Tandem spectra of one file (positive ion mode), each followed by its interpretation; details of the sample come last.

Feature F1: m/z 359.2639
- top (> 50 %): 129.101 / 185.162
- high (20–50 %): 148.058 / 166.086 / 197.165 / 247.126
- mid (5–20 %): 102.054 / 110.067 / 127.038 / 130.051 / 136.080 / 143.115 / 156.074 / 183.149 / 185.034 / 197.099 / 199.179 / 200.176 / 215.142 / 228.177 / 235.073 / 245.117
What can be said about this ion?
Best ion formula, uncertain: C17H35N4O4+. This scan alone may not settle the call. Retention time: 0.8 min.

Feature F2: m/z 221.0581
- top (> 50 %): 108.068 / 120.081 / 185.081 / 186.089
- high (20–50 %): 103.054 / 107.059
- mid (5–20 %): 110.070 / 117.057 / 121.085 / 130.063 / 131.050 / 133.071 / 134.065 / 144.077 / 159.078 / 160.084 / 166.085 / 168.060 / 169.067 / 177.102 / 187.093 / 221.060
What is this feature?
Precursor loses HCl to 185.081. Assigned ions: 185.081 C10H9N4+, 120.081 C8H10N+, 107.059 C6H7N2+, 103.054 C8H7+. Likely formula C10H9ClN4 ([M+H]+, ion C10H10ClN4+). Estimated probability 0.71. Retention time: 0.9 min.
Possible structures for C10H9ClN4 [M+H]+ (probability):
  4-N-(6-chloropyridazin-3-yl)benzene-1,4-diamine, Nc1ccc(Nc2ccc(Cl)nn2)cc1 (11%)
  Nc1ccc(Nc2nccc(Cl)n2)cc1 (in silico) (5%)
  something else (84%)

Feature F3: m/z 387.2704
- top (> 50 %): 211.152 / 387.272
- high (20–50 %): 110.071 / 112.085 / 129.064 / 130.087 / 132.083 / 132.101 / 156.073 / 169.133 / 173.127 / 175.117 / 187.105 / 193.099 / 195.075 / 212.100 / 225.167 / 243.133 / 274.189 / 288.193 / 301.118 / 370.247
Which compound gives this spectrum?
By mass alone: 110.071 C5H8N3+. Retention time: 0.9 min.

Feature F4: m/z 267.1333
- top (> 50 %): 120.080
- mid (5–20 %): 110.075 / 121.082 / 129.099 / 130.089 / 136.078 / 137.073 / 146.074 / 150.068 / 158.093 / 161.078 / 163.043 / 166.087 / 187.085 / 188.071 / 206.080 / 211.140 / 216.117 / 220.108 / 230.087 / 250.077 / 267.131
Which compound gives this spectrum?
Peaks explained: 206.080 C11H12NO3+, 188.071 C11H10NO2+, 187.085 C11H11N2O+, 120.080 C8H10N+. Best ion formula, uncertain: C13H19N2O4+. Retention time: 0.9 min.

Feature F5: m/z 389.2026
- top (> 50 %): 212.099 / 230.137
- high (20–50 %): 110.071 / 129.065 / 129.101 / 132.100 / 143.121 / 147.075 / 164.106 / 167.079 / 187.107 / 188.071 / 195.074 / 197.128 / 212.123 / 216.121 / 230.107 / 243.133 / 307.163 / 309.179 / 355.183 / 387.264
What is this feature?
Assigned ions: 197.128 C10H17N2O2+, 164.106 C10H14NO+, 110.071 C5H8N3+. Best ion formula, uncertain: C16H29N4O7+. Estimated probability 0.56. Retention time: 1.0 min.
Possible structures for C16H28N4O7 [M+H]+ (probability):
  Glu-Gln-Leu, CC(C)CC(NC(=O)C(CCC(N)=O)NC(=O)C(N)CCC(=O)O)C(=O)O (7%)
  Gln-Glu-Ile, CCC(C)C(NC(=O)C(CCC(=O)O)NC(=O)C(N)CCC(N)=O)C(=O)O (4%)
  something else (89%)

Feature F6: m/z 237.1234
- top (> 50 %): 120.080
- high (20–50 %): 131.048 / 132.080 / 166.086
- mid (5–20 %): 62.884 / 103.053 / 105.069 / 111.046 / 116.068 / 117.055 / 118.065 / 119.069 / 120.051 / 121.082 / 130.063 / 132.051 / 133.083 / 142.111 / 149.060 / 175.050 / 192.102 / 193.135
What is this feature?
Precursor loses CH3NO to 192.102. Peaks explained: 166.086 C9H12NO2+, 132.080 C9H10N+, 131.048 C9H7O+, 120.080 C8H10N+. Likely formula C12H16N2O3 ([M+H]+, ion C12H17N2O3+). Class: Carboxylic acids and derivatives. Estimated probability 0.80. Retention time: 1.0 min.
Possible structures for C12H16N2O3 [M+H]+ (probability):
  beta-Ala-Phe, NCCC(=O)NC(Cc1ccccc1)C(=O)O (20%)
  Ala-phe, CC(N)C(=O)NC(Cc1ccccc1)C(=O)O (5%)
  something else (75%)

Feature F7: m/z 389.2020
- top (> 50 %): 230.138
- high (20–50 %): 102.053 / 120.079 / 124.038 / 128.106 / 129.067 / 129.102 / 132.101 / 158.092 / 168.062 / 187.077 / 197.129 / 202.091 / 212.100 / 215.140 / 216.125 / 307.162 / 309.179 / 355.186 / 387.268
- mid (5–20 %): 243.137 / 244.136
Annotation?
Likely formula C16H28N4O7 ([M+H]+, ion C16H29N4O7+). This scan alone may not settle the call. Estimated probability 0.81. Retention time: 1.0 min.

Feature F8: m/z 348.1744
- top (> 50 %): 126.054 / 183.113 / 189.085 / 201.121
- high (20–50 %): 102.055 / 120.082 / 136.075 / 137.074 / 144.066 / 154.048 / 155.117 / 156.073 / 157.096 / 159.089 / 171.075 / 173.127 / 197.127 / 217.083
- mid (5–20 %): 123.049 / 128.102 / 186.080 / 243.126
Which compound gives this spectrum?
Best ion formula, uncertain: C14H26N3O7+. This scan alone may not settle the call. Retention time: 1.0 min.

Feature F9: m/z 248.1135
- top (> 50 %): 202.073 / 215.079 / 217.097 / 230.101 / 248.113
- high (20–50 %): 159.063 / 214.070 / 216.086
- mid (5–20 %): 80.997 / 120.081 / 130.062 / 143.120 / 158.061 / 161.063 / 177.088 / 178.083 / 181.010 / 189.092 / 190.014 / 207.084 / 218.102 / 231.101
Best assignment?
Precursor loses CH4O to 216.086. Best ion formula, uncertain: C11H14N5O2+. This scan alone may not settle the call. Retention time: 1.0 min.

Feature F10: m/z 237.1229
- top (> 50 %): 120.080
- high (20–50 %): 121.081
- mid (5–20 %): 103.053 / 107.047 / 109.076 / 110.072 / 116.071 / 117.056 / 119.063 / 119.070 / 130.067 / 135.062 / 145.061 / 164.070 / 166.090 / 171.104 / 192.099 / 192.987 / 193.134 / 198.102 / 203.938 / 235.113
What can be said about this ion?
Precursor loses CO2 to 193.134. Likely formula C12H16N2O3 ([M+H]+, ion C12H17N2O3+). Class: Carboxylic acids and derivatives. Estimated probability 0.76. Retention time: 1.1 min.
Possible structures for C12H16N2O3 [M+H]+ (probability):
  beta-Ala-Phe, NCCC(=O)NC(Cc1ccccc1)C(=O)O (19%)
  Ala-phe, CC(N)C(=O)NC(Cc1ccccc1)C(=O)O (8%)
  2-(ethylcarbamoylamino)-3-phenylpropanoic acid, CCNC(=O)NC(Cc1ccccc1)C(=O)O (3%)
  something else (70%)

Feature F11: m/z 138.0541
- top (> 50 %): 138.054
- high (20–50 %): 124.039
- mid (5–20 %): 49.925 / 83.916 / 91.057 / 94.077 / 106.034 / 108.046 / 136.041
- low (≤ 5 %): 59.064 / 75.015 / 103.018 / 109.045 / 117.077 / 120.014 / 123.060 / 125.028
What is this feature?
Precursor loses H2O + NH3 to 103.018. Ion formula C7H8NO2+; adduct and structure open. This scan alone may not settle the call. Retention time: 1.1 min.

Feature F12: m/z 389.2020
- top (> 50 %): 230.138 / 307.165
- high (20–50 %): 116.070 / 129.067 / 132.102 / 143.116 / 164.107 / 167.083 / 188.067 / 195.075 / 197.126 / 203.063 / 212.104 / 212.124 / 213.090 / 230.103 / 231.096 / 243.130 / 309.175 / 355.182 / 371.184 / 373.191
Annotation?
Best ion formula, uncertain: C16H29N4O7+. This scan alone may not settle the call. Estimated probability 0.70. Retention time: 1.1 min.

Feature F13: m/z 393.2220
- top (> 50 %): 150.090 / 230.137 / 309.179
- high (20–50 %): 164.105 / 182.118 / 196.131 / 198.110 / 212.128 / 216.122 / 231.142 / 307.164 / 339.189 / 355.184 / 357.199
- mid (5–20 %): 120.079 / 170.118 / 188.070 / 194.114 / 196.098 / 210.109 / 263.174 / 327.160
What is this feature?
Precursor loses 3 H2O to 339.189. Likely formula C17H32N2O8 ([M+H]+, ion C17H33N2O8+). Class: Carboxylic acids and derivatives. This scan alone may not settle the call. Estimated probability 0.91. Retention time: 1.2 min.

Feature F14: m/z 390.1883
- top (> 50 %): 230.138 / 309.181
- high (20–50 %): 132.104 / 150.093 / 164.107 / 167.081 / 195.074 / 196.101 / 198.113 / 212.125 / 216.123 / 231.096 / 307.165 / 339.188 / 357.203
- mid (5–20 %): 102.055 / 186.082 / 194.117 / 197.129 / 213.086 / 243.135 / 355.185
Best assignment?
By mass alone: 164.107 C10H14NO+, 102.055 C4H8NO2+. Retention time: 1.2 min.

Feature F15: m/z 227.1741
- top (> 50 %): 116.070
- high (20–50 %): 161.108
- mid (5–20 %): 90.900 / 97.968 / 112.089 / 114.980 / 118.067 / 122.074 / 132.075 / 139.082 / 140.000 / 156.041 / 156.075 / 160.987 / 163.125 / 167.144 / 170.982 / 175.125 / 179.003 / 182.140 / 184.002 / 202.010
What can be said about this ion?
By mass alone: 116.070 C5H10NO2+. Retention time: 1.2 min.

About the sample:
Organisms in the study include: Homo sapiens, Rattus norvegicus
MS platform: maXis
Preparation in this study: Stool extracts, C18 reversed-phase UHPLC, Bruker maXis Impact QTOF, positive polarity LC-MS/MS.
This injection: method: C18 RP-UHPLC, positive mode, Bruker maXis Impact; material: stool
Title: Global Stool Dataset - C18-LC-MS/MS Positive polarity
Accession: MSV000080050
